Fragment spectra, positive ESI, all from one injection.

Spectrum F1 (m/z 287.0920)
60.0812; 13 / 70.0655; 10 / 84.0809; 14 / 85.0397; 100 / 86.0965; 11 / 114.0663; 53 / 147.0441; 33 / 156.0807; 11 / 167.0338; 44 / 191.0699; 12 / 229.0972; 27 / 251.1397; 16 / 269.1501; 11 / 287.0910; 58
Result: Low-mass fragments fit 156.0807 C11H10N+, 86.0965 C5H12N+, 85.0397 C3H5N2O+, 84.0809 C5H10N+, 70.0655 C4H8N+, 60.0812 C3H10N+. Formula: undetermined. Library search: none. Retention 2.1 min.

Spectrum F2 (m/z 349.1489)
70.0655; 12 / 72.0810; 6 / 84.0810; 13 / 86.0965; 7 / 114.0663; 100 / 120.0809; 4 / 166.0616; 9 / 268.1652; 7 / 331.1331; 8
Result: Low-mass fragments fit 86.0965 C5H12N+, 84.0810 C5H10N+, 72.0810 C4H10N+, 70.0655 C4H8N+. Formula: undetermined. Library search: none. Retention 1.4 min.

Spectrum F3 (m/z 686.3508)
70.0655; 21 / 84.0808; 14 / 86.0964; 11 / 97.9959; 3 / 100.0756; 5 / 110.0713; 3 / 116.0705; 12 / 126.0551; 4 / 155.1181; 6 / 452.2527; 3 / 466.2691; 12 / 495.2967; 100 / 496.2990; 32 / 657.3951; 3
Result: Low-mass fragments fit 116.0705 C5H10NO2+, 86.0964 C5H12N+, 84.0808 C5H10N+, 70.0655 C4H8N+. Commonly read as 70.0655 (proline immonium), though other structures fit. Formula: undetermined. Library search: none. Retention 2.0 min.

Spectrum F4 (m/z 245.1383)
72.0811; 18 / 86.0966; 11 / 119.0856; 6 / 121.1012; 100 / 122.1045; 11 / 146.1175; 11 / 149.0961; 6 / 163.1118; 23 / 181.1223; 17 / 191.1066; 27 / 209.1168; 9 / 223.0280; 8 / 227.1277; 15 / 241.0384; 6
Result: Losses from the precursor: H2O to 227.1277, 3 H2O to 191.1066, CH2O2 + H2O to 181.1223. Low-mass fragments fit 86.0966 C5H12N+, 72.0811 C4H10N+. Formula: undetermined. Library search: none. Retention 2.2 min.

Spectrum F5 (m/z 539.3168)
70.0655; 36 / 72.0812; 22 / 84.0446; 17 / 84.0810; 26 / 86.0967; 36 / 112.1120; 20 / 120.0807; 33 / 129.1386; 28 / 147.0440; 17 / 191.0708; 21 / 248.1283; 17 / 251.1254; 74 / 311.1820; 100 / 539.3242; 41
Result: Low-mass fragments fit 129.1386 C7H17N2+, 120.0807 C8H10N+, 112.1120 C7H14N+, 86.0967 C5H12N+, 84.0810 C5H10N+, 84.0446 C4H6NO+, 72.0812 C4H10N+, 70.0655 C4H8N+. Commonly read as 120.0807 (phenylalanine immonium), 86.0967 (leucine or isoleucine immonium), 84.0810 (lysine or pipecolate immonium), though other structures fit. Formula: undetermined. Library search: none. Retention 2.2 min.

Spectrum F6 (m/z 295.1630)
70.0655; 100 [C4H8N+] / 72.0812; 27 [C4H10N+] / 84.0809; 82 [C5H10N+] / 86.0966; 76 [C5H12N+] / 108.0444; 23 [C6H6NO+] / 112.0759; 29 [C6H10NO+] / 115.0365; 43 / 116.0708; 27 [C5H10NO2+] / 120.0810; 26 [C8H10N+] / 129.1023; 24 [C6H13N2O+] / 130.0863; 23 [C6H12NO2+] / 136.0759; 26 [C8H10NO+] / 277.1548; 24 [C15H21N2O3+] / 295.1658; 91 [C15H23N2O4+ precursor]
Result: [M+H]+ of C15H22N2O4; probably H-Leu-Tyr-OH, CC(C)CC(N)C(=O)NC(Cc1ccc(O)cc1)C(=O)O or a near isomer. Likely class: Carboxylic acids and derivatives. Confidence 0.75. Retention 1.8 min.
Chance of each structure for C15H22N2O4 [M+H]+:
H-Leu-Tyr-OH, CC(C)CC(N)C(=O)NC(Cc1ccc(O)cc1)C(=O)O: 0.11
Ile-Tyr, CCC(C)C(N)C(=O)NC(Cc1ccc(O)cc1)C(=O)O: 0.04
none of these: 0.85

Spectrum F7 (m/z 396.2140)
70.0655; 100 [C4H8N+] / 72.0811; 45 [C4H10N+] / 84.0445; 30 [C4H6NO+] / 84.0809; 42 [C5H10N+] / 86.0966; 72 [C5H12N+] / 110.0713; 15 [C5H8N3+] / 116.0706; 26 [C5H10NO2+] / 120.0808; 17 [C8H10N+] / 129.1022; 14 [C6H13N2O+] / 136.0754; 15 [C8H10NO+] / 181.0973; 15 [C9H13N2O2+] / 209.0921; 12 [C10H13N2O3+] / 361.2076; 16 / 396.2121; 25 [C19H30N3O6+ precursor]
Result: C19H30N3O6+; most likely C19H29N3O6 as [M+H]+. No structure assigned. Confidence 0.75. Retention 1.9 min.

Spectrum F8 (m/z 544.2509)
70.0656; 76 [C4H8N+] / 72.0811; 12 [C4H10N+] / 84.0809; 29 [C5H10N+] / 86.0600; 9 [C4H8NO+] / 86.0966; 11 [C5H12N+] / 110.0713; 12 [C5H8N3+] / 116.0707; 39 [C5H10NO2+] / 129.1026; 8 [C6H13N2O+] / 132.0654; 5 [C5H10NO3+] / 178.0722; 5 / 195.0764; 52 [C9H11N2O3+] / 213.1233; 100 [C10H17N2O3+] / 304.1414; 7 [C14H18N5O3+] / 332.1345; 13 [C15H18N5O4+]
Result: Tentative composition C25H34N7O7+. Confidence 0.69. Retention 1.5 min.

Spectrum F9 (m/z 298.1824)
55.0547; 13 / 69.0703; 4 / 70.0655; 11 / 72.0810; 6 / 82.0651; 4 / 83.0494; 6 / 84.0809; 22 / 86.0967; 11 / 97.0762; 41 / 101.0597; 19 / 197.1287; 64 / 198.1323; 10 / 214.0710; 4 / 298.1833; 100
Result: Low-mass fragments fit 97.0762 C5H9N2+, 86.0967 C5H12N+, 84.0809 C5H10N+, 82.0651 C5H8N+, 72.0810 C4H10N+, 70.0655 C4H8N+, 69.0703 C5H9+, 55.0547 C4H7+. Commonly read as 86.0967 (leucine or isoleucine immonium), 84.0809 (lysine or pipecolate immonium), 70.0655 (proline immonium), though other structures fit. Formula: undetermined. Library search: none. Retention 1.7 min.

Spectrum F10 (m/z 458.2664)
70.0654; 37 [C4H8N+] / 72.0811; 100 [C4H10N+] / 84.0809; 29 [C5H10N+] / 86.0965; 44 [C5H12N+] / 107.0491; 15 [C7H7O+] / 116.0707; 16 [C5H10NO2+] / 120.0808; 24 [C8H10N+] / 129.1026; 11 [C6H13N2O+] / 136.0754; 16 [C8H10NO+] / 150.0776; 10 / 205.1336; 14 [C12H17N2O+] / 206.1176; 78 [C12H16NO2+] / 222.1124; 51 [C12H16NO3+] / 458.2651; 77 [C25H36N3O5+ precursor]
Result: C25H36N3O5+; most likely C25H35N3O5 as [M+H]+. No structure assigned. Likely class: Phenols. A better scan would help confirm this. Confidence 0.86. Retention 2.1 min.

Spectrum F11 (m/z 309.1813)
55.0548; 22 [C4H7+] / 70.0655; 22 [C4H8N+] / 72.0811; 9 [C4H10N+] / 83.0494; 15 [C5H7O+] / 84.0810; 37 [C5H10N+] / 86.0967; 15 [C5H12N+] / 101.0598; 35 [C5H9O2+] / 129.1024; 9 [C6H13N2O+] / 130.0864; 12 [C6H12NO2+] / 163.1233; 13 [C10H15N2+] / 191.1179; 24 [C11H15N2O+] / 209.1294; 26 [C11H17N2O2+] / 246.0870; 10 / 309.1803; 100 [C16H25N2O4+ precursor]
Result: The ion is C16H25N2O4+. A better scan would help confirm this. Confidence 0.93. Retention 1.5 min.

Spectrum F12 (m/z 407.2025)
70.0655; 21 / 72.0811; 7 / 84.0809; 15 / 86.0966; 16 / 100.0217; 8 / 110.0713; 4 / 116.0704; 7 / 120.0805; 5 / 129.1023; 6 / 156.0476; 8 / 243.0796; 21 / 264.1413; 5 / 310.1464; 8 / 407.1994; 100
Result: Low-mass fragments fit 120.0805 C8H10N+, 116.0704 C5H10NO2+, 86.0966 C5H12N+, 84.0809 C5H10N+, 72.0811 C4H10N+, 70.0655 C4H8N+. Commonly read as 120.0805 (phenylalanine immonium), 86.0966 (leucine or isoleucine immonium), 84.0809 (lysine or pipecolate immonium), though other structures fit. Formula: undetermined. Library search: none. Retention 2.0 min.

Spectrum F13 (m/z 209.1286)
81.0701; 12 [C6H9+] / 84.0810; 8 [C5H10N+] / 96.0445; 50 [C5H6NO+] / 127.0758; 19 [C7H11O2+] / 145.0863; 14 / 147.0919; 11 [C9H11N2+] / 149.0599; 50 [C9H9O2+] / 150.0655; 12 / 162.0551; 23 / 163.0753; 28 [C10H11O2+] / 168.0771; 9 / 184.9694; 13 / 191.0692; 13 / 209.1287; 100 [C11H17N2O2+ precursor]
Result: Tentative composition C11H17N2O2+. Confidence 0.83. Retention 1.3 min.

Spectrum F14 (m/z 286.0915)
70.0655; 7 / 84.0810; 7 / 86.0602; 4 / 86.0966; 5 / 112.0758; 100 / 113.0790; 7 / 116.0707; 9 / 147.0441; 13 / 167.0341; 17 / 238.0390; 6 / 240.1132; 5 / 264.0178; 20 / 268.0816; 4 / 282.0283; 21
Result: Formula candidates: C12H16NO7+ (58% of fragment height). If right, neutral C12H15NO7, [M+H]+. Under C12H16NO7+: main product ions: 268.0816 C12H14NO6+, 167.0341 C8H7O4+, 147.0441 C9H7O2+, 116.0707 C5H10NO2+, 112.0758 C6H10NO+, 86.0966 C5H12N+, 84.0810 C5H10N+, 70.0655 C4H8N+. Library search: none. Retention 1.5 min.

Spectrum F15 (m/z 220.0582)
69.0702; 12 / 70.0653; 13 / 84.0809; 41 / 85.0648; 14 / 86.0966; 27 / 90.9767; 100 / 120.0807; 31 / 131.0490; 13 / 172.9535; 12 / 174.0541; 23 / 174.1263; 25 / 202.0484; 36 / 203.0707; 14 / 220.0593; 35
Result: The ion is C9H11NNaO4+. This ion alone may not settle the call. Retention 1.4 min.

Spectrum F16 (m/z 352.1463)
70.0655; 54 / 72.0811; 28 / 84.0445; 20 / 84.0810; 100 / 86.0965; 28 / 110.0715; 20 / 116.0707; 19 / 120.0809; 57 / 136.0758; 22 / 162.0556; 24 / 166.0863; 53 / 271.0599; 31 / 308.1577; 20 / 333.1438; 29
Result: Losses from the precursor: CO2 to 308.1577. Low-mass fragments fit 120.0809 C8H10N+, 116.0707 C5H10NO2+, 86.0965 C5H12N+, 84.0810 C5H10N+, 84.0445 C4H6NO+, 72.0811 C4H10N+, 70.0655 C4H8N+. Commonly read as 120.0809 (phenylalanine immonium), 86.0965 (leucine or isoleucine immonium), 84.0810 (lysine or pipecolate immonium), though other structures fit. Formula: undetermined. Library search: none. Retention 1.5 min.

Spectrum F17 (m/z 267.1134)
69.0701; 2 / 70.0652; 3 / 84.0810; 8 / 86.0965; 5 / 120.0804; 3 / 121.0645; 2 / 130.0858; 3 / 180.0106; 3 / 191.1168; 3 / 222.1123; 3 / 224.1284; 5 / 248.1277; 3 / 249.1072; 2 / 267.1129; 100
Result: Low-mass fragments fit 120.0804 C8H10N+, 86.0965 C5H12N+, 84.0810 C5H10N+, 70.0652 C4H8N+, 69.0701 C5H9+. Commonly read as 120.0804 (phenylalanine immonium), 86.0965 (leucine or isoleucine immonium), 84.0810 (lysine or pipecolate immonium), though other structures fit. Formula: undetermined. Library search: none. Retention 2.1 min.

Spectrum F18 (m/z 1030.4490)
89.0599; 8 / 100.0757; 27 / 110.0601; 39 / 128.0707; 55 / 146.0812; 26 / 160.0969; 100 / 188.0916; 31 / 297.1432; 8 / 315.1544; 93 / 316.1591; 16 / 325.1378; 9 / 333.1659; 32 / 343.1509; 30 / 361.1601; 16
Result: Low-mass fragments fit 146.0812 C6H12NO3+, 89.0599 C4H9O2+. Formula: undetermined. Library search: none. Retention 1.6 min.

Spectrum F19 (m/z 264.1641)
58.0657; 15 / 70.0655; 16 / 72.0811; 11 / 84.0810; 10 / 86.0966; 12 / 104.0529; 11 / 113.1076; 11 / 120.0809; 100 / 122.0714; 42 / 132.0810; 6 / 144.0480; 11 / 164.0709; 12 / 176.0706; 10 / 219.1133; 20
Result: Low-mass fragments fit 86.0966 C5H12N+, 84.0810 C5H10N+, 72.0811 C4H10N+, 70.0655 C4H8N+, 58.0657 C3H8N+. Commonly read as 70.0655 (proline immonium), though other structures fit. Formula: undetermined. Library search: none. Retention 1.5 min.

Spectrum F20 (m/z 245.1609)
70.0655; 4 / 84.0810; 5 [C5H10N+] / 85.0398; 100 [C3H5N2O+] / 86.0966; 76 [C5H12N+] / 87.0997; 3 / 105.0699; 3 / 132.1019; 4 / 185.1286; 6 [C9H17N2O2+] / 210.1489; 5 / 228.1597; 9
Result: Tentative composition C10H21N4O3+. This spectrum alone may not be enough to confirm it. Confidence 0.56. Retention 1.7 min.

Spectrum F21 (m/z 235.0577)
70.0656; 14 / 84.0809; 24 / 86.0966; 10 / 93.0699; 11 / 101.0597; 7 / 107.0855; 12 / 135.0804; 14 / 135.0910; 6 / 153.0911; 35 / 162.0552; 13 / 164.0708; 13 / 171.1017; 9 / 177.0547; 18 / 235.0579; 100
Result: Low-mass fragments fit 107.0855 C8H11+, 93.0699 C7H9+, 86.0966 C5H12N+, 84.0809 C5H10N+, 70.0656 C4H8N+. Commonly read as 86.0966 (leucine or isoleucine immonium), 84.0809 (lysine or pipecolate immonium), 70.0656 (proline immonium), though other structures fit. Formula: undetermined. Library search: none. Retention 1.5 min.

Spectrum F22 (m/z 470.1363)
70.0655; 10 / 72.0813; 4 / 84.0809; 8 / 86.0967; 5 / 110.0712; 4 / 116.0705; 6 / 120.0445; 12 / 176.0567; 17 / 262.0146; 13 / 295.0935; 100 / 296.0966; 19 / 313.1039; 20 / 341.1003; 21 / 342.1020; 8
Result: Low-mass fragments fit 116.0705 C5H10NO2+, 86.0967 C5H12N+, 84.0809 C5H10N+, 70.0655 C4H8N+. Formula: undetermined. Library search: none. Retention 1.5 min.

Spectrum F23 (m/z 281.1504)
70.0653; 4 [C4H8N+] / 72.0811; 5 [C4H10N+] / 84.0808; 6 [C5H10N+] / 86.0965; 3 [C5H12N+] / 129.1023; 3 [C6H13N2O+] / 136.0756; 5 [C8H10NO+] / 143.1177; 2 [C7H15N2O+] / 147.0917; 31 [C9H11N2+] / 148.0948; 3 / 218.0816; 2 [C12H12NO3+] / 222.0762; 3 [C11H12NO4+] / 262.0707; 3 / 264.1233; 2 [C14H18NO4+] / 281.1494; 100 [C14H21N2O4+ precursor]
Result: C14H21N2O4+; most likely C14H20N2O4 as [M+H]+. No structure assigned. Confidence 0.77. Retention 1.4 min.

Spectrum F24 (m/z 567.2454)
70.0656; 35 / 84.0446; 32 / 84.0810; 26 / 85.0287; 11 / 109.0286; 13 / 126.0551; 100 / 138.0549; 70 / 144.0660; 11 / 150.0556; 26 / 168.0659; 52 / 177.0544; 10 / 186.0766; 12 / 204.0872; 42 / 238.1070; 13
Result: Low-mass fragments fit 168.0659 C8H10NO3+, 144.0660 C6H10NO3+, 85.0287 C4H5O2+, 84.0810 C5H10N+, 84.0446 C4H6NO+, 70.0656 C4H8N+. Commonly read as 84.0810 (lysine or pipecolate immonium), 84.0446 (glutamate or glutamine fragment), 70.0656 (proline immonium), though other structures fit. Formula: undetermined. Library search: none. Retention 1.5 min.

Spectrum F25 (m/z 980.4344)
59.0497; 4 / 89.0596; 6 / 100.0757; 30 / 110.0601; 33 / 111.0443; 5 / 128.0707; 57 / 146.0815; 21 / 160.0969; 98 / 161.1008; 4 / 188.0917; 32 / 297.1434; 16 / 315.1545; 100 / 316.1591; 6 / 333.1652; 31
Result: Low-mass fragments fit 146.0815 C6H12NO3+, 89.0596 C4H9O2+. Formula: undetermined. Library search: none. Retention 1.3 min.

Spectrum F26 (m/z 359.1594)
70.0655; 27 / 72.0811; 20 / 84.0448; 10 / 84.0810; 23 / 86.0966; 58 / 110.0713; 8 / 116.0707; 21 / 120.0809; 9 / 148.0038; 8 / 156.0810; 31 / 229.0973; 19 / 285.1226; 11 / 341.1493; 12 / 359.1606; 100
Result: Losses from the precursor: H2O to 341.1493, C8H13NO5 to 156.0810. Formula candidates: C19H23N2O5+ (93% of fragment height). If right, neutral C19H22N2O5, [M+H]+. Under C19H23N2O5+: peaks explained: 341.1493 C19H21N2O4+, 285.1226 C16H17N2O3+, 229.0973 C13H13N2O2+, 156.0810 C11H10N+, 120.0809 C8H10N+, 116.0707 C5H10NO2+, 86.0966 C5H12N+, 84.0810 C5H10N+, 84.0448 C4H6NO+, 72.0811 C4H10N+, 70.0655 C4H8N+. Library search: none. Retention 1.8 min.

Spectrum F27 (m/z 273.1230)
70.0655; 10 [C4H8N+] / 72.0811; 15 [C4H10N+] / 84.0809; 9 [C5H10N+] / 91.0543; 8 [C7H7+] / 105.0699; 12 [C8H9+] / 139.0026; 10 / 151.0754; 11 [C9H11O2+] / 179.0702; 8 [C10H11O3+] / 197.0808; 9 / 210.0758; 10 / 228.1593; 10 / 237.1027; 8 [C15H13N2O+] / 255.1131; 15 [C15H15N2O2+] / 273.1230; 100 [C15H17N2O3+ precursor]
Result: Tentative composition C15H17N2O3+. Confidence 0.50. Retention 1.9 min.
Chance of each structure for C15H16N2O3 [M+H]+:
4-(9H-Pyrido[3,4-b]indol-1-yl)-1,2,4-butanetriol, OCC(O)CC(O)c1nccc2c1[nH]c1ccccc12: 0.23
OCC(O)C(O)Cc1nccc2c1[nH]c1ccccc12 (in silico): 0.04
none of these: 0.73

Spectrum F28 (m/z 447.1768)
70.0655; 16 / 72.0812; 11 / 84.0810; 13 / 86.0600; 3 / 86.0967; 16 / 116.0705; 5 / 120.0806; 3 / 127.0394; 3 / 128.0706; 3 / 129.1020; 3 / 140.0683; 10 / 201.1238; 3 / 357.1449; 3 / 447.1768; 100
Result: Low-mass fragments fit 127.0394 C6H7O3+, 120.0806 C8H10N+, 116.0705 C5H10NO2+, 86.0967 C5H12N+, 86.0600 C4H8NO+, 84.0810 C5H10N+, 72.0812 C4H10N+, 70.0655 C4H8N+. Commonly read as 120.0806 (phenylalanine immonium), 86.0967 (leucine or isoleucine immonium), 84.0810 (lysine or pipecolate immonium), though other structures fit. Formula: undetermined. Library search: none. Retention 1.4 min.

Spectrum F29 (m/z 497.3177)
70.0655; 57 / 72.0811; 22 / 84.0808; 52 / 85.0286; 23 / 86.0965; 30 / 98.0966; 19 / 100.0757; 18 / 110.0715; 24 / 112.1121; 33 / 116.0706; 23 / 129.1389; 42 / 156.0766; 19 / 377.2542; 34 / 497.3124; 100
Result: Low-mass fragments fit 129.1389 C7H17N2+, 116.0706 C5H10NO2+, 112.1121 C7H14N+, 98.0966 C6H12N+, 86.0965 C5H12N+, 85.0286 C4H5O2+, 84.0808 C5H10N+, 72.0811 C4H10N+, 70.0655 C4H8N+. Commonly read as 86.0965 (leucine or isoleucine immonium), 84.0808 (lysine or pipecolate immonium), 70.0655 (proline immonium), though other structures fit. Formula: undetermined. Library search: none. Retention 1.7 min.

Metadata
Organism or sample type: Mus musculus
Acquired on: Q Exactive
Study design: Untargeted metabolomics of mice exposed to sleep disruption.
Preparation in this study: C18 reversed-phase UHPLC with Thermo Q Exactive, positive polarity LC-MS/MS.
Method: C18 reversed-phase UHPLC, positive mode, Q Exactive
Treatment: sleep disruption (group not specified)
Strain: C57BL/6N
Data set: ONR MouseStudy
MassIVE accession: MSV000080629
